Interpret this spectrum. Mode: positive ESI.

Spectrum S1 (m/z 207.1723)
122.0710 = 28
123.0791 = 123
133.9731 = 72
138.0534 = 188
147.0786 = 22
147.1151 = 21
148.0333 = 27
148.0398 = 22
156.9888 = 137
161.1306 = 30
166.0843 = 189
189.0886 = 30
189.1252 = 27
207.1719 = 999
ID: Tentative composition C14H23O+. tR 6.7 min.

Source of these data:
Instrument: Orbitrap Fusion
Preparation in this study: Solid-phase extraction (PPL) of marine DOM; LC-MS/MS in positive mode on an Orbitrap Fusion.
Method: positive mode MS2, Orbitrap Fusion
Run type: pooled QC
Study: DOM Interlab-LCMS 2021 - lab20
